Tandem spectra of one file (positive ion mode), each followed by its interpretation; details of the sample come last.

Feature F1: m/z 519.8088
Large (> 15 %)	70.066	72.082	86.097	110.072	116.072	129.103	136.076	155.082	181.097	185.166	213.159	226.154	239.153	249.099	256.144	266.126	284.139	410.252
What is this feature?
Fragments with one fitting formula: 155.082 C7H11N2O2+, 86.097 C5H12N+. No formula scored well. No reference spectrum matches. Observed at 4.1 min.

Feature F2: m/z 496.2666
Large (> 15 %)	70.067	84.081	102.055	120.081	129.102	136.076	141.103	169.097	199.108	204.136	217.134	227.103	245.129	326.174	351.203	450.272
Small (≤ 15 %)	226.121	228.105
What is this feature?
Fragments with one fitting formula: 169.097 C8H13N2O2+, 141.103 C7H13N2O+, 102.055 C4H8NO2+. No formula scored well. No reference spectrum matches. Observed at 4.1 min.

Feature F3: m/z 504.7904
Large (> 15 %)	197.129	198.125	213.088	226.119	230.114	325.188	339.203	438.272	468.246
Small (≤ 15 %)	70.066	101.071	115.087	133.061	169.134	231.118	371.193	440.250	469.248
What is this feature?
Fragments with one fitting formula: 169.134 C9H17N2O+, 115.087 C5H11N2O+, 101.071 C4H9N2O+. No formula scored well. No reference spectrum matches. Observed at 4.1 min.

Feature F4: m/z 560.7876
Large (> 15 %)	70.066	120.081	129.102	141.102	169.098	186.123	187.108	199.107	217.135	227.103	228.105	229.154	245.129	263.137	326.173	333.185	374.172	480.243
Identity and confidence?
No formula scored well. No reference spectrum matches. Observed at 4.1 min.

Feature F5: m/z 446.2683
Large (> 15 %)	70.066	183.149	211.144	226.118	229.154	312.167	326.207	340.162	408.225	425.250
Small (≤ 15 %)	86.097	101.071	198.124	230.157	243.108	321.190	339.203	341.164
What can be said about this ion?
Fragments with one fitting formula: 101.071 C4H9N2O+. No formula scored well. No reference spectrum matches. Observed at 4.1 min.

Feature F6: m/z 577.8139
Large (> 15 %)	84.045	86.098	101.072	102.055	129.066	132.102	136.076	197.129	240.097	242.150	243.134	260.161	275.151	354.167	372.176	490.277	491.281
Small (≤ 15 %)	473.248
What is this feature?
Fragments with one fitting formula: 132.102 C6H14NO2+, 129.066 C5H9N2O2+, 102.055 C4H8NO2+. No formula scored well. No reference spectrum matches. Observed at 4.1 min.

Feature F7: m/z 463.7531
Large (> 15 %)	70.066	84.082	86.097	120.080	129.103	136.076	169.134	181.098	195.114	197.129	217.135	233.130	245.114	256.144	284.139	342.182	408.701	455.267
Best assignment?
Fragments with one fitting formula: 169.134 C9H17N2O+, 86.097 C5H12N+. No formula scored well. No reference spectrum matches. Observed at 4.1 min.

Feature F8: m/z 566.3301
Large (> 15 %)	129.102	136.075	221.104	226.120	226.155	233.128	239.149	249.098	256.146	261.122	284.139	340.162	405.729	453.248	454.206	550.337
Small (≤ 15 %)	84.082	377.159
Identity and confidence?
No formula scored well. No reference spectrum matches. Observed at 4.1 min.

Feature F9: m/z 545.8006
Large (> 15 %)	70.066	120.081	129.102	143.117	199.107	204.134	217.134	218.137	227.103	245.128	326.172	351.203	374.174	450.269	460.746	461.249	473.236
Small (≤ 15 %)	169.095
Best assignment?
No formula scored well. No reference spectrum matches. Observed at 4.2 min.

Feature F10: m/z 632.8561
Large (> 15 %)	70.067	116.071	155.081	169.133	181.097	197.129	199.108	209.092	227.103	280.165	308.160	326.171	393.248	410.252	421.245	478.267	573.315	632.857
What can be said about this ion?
Fragments with one fitting formula: 169.133 C9H17N2O+, 155.081 C7H11N2O2+, 116.071 C5H10NO2+. No formula scored well. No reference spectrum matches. Observed at 4.2 min.

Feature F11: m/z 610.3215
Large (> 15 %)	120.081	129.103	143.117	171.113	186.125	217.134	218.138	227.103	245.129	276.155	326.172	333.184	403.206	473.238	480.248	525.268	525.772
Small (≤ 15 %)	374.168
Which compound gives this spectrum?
No formula scored well. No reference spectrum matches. Observed at 4.2 min.

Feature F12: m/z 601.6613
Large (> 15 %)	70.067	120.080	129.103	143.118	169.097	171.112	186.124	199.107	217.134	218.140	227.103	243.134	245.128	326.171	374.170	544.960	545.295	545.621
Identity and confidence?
Fragments with one fitting formula: 169.097 C8H13N2O2+, 143.118 C7H15N2O+. No formula scored well. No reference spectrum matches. Observed at 4.2 min.

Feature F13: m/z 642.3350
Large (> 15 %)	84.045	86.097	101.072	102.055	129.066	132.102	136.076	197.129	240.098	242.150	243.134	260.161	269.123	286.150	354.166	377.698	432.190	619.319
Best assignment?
Fragments with one fitting formula: 132.102 C6H14NO2+, 129.066 C5H9N2O2+, 102.055 C4H8NO2+. No formula scored well. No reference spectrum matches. Observed at 4.2 min.

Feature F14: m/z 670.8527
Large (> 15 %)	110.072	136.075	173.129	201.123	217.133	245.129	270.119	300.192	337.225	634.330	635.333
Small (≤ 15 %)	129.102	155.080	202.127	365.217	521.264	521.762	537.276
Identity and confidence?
Fragments with one fitting formula: 173.129 C8H17N2O2+. No formula scored well. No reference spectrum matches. Observed at 4.2 min.

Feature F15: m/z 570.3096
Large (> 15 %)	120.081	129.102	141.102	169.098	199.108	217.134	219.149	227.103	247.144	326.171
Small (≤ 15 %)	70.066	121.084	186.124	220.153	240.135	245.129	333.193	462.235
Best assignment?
Fragments with one fitting formula: 169.098 C8H13N2O2+, 141.102 C7H13N2O+. No formula scored well. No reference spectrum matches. Observed at 4.3 min.

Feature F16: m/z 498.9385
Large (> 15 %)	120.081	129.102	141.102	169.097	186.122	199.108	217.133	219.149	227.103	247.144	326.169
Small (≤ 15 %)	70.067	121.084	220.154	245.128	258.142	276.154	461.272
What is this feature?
Fragments with one fitting formula: 169.097 C8H13N2O2+. No formula scored well. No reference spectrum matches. Observed at 4.3 min.

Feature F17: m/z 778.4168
Large (> 15 %)	136.076	169.134 [C9H17N2O+]	181.098 [C9H13N2O2+]	197.130	258.109	275.102 [C14H15N2O4+]	292.130	293.132	421.173	568.334	568.838	769.435	778.417 [C40H56N7O9+ (precursor)]
Small (≤ 15 %)	264.134 [C13H18N3O3+]	422.175	573.317	632.859	730.376
What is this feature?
C40H56N7O9+; most likely C40H55N7O9 as [M+H]+. No structure assigned. A better scan would help confirm this. Observed at 4.3 min.
Chance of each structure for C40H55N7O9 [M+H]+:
  CCC(C)C(N)C(=O)NC(C(=O)NC(Cc1ccc(O)cc1)C(=O)N1CCCC1C(=O)NC(Cc1c[nH]c2ccccc12)C(=O)NC(C(=O)O)C(C)O)C(C)C, p=17%
  not listed, p=83%

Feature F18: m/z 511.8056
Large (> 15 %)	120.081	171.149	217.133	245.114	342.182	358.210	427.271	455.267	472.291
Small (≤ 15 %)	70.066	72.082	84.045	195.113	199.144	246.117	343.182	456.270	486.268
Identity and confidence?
Fragments with one fitting formula: 171.149 C9H19N2O+, 84.045 C4H6NO+. No formula scored well. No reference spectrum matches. Observed at 4.3 min.

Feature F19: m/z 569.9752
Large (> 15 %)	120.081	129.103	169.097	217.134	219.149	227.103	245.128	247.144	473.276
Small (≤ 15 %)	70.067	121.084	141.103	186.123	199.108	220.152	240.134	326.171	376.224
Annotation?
Fragments with one fitting formula: 141.103 C7H13N2O+. No formula scored well. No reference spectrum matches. Observed at 4.3 min.

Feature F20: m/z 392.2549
Large (> 15 %)	86.097 [C5H12N+]	120.081	136.075	233.164 [C14H21N2O+]
Small (≤ 15 %)	84.047	87.100	101.072	103.054	121.085	129.068	132.099	133.102	199.178	234.168	245.186	249.158	261.163	277.156
Identity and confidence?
[M+H]+ of C21H33N3O4; a weak lead is Phe-Leu-Ile, CCC(C)C(NC(=O)C(CC(C)C)NC(=O)C(N)Cc1ccccc1)C(=O)O or something close to it. Likely class: Polypeptides. Observed at 4.3 min.

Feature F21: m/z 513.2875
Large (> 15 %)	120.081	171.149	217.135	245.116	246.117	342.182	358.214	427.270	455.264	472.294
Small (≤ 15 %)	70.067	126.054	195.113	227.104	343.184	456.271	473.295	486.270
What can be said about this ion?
Fragments with one fitting formula: 171.149 C9H19N2O+. No formula scored well. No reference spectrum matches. Observed at 4.3 min.

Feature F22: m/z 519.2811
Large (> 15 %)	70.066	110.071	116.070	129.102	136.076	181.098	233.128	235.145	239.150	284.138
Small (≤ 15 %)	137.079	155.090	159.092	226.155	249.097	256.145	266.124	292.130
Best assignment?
Fragments with one fitting formula: 159.092 C10H11N2+, 116.070 C5H10NO2+, 110.071 C5H8N3+. No formula scored well. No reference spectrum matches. Observed at 4.3 min.

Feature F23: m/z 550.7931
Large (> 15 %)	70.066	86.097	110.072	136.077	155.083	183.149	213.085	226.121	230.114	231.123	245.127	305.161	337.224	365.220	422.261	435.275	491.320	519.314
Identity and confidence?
Fragments with one fitting formula: 70.066 C4H8N+. No formula scored well. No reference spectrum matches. Observed at 4.3 min.

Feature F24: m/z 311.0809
Large (> 15 %)	108.045 [C6H6NO+]	156.011 [C6H6NO2S+ from *S(=O)(=O)c1ccc(N)cc1]	156.077 [C6H10N3O2+ from *Nc1cc(OC)nc(OC)n1]
Small (≤ 15 %)	92.050 [C6H6N+ from *c1ccc(N)cc1]	109.048	110.062	127.050	141.053	154.061 [C6H8N3O2+ from *Nc1cc(OC)nc(OC)n1]	155.070 [C8H11O3+]	157.016	157.049 [C7H9O4+]	157.079	173.059	218.023 [C6H8N3O4S+ from *S(=O)(=O)Nc1cc(OC)nc(OC)n1]	230.079	245.103 [C12H13N4O2+]	311.081 [C12H15N4O4S+ (precursor)]
What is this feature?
Likely Sulfadimethoxine, COc1cc(NS(=O)(=O)c2ccc(N)cc2)nc(OC)n1 (C12H14N4O4S, [M+H]+). Observed at 4.3 min.
Chance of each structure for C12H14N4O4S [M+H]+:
  Sulfadimethoxine, COc1cc(NS(=O)(=O)c2ccc(N)cc2)nc(OC)n1, p=79%
  sulphamoprine, COc1cc(OC)nc(NS(=O)(=O)c2ccc(N)cc2)n1, p=9%
  Sulfadoxine, COc1ncnc(NS(=O)(=O)c2ccc(N)cc2)c1OC, p=5%
  not listed, p=7%

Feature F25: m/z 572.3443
Large (> 15 %)	169.133 [C9H17N2O+]	197.129 [C10H17N2O2+]	217.134 [C13H17N2O+]	279.170 [C15H23N2O3+]	376.223 [C20H30N3O4+]	473.276 [C25H37N4O5+]	474.280
Small (≤ 15 %)	70.066	120.081	126.055 [C6H8NO2+]	129.102	136.076	245.128 [C14H17N2O2+]	342.181 [C19H24N3O3+]	360.191 [C19H26N3O4+]	377.227	475.280	572.345 [C30H46N5O6+ (precursor)]
Which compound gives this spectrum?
[M+H]+ of C30H45N5O6; a weak lead is CC(C)CC(NC(=O)C(Cc1ccccc1)NC(=O)C1CCCN1C(=O)C1CCCN1C(=O)C(N)C(C)C)C(=O)O or something close to it. Observed at 4.3 min.
Chance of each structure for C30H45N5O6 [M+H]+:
  CC(C)CC(NC(=O)C(Cc1ccccc1)NC(=O)C1CCCN1C(=O)C1CCCN1C(=O)C(N)C(C)C)C(=O)O, p=54%
  CCC(C)C(NC(=O)C(Cc1ccccc1)NC(=O)C1CCCN1C(=O)C1CCCN1C(=O)C(N)C(C)C)C(=O)O (in silico), p=5%
  not listed, p=41%

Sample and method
Source given for the study: food metagenome
Instrument: maXis
Preparation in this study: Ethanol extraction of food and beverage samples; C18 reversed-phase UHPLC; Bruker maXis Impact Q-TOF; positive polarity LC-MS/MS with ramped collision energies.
Extract: ethanol
Material: food and beverage
Method: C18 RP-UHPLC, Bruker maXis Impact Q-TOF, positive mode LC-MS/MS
Dataset: Global Foodomics dataset 3500
